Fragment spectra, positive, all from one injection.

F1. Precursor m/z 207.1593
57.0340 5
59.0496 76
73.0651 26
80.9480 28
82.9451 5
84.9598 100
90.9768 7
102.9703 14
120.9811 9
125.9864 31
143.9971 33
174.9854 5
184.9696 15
Ion C10H23O4+, likely [M+H]+ of C10H22O4; structure open. Some main peaks are unassigned, so the spectrum may be mixed. It comes off at 160 s.

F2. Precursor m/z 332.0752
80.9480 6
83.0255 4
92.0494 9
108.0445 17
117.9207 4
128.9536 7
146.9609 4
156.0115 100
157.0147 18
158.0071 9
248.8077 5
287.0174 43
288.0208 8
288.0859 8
Precursor loses C2H7N to 287.0174. Low-mass fragments fit 108.0445 C6H6NO+, 92.0494 C6H6N+. No confident formula. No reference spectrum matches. It comes off at 167 s.

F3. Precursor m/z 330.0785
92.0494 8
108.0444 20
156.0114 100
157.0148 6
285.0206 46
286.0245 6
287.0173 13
Precursor loses C2H7N to 285.0206. Low-mass fragments fit 108.0444 C6H6NO+, 92.0494 C6H6N+. No confident formula. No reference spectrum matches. It comes off at 168 s.

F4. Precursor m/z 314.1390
64.9779 10
81.0959 4
87.0442 5 C4H7O2+
90.9768 16
149.0603 7 C9H9O2+
153.1336 5
178.9577 6
268.0968 100 C16H14NO3+ (loss of C2H6O)
269.1006 17
286.1075 54 C16H16NO4+ (loss of C2H4)
287.1118 9
[M+H]+ of C18H19NO4, probably Coumarin 314, CCOC(=O)c1cc2cc3c4c(c2oc1=O)CCCN4CCC3. Class: Coumarins and derivatives. Confidence 0.87. It comes off at 309 s.
Candidates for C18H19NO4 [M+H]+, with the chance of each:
  Coumarin 314, CCOC(=O)c1cc2cc3c4c(c2oc1=O)CCCN4CCC3: 0.87
  something else: 0.13

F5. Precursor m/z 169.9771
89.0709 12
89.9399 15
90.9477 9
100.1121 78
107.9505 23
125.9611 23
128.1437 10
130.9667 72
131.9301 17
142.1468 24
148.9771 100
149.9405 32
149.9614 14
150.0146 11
Likely iron adduct ion: FeC4H6N2O2+. Confidence 0.97. It comes off at 588 s.

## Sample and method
Organism: Mus musculus
Instrument: Q Exactive
Preparation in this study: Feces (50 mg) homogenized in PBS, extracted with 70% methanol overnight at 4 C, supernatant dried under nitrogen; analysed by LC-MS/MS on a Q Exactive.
Material: feces
Data set: Mono-Colonized GF Reporter Mice
Repository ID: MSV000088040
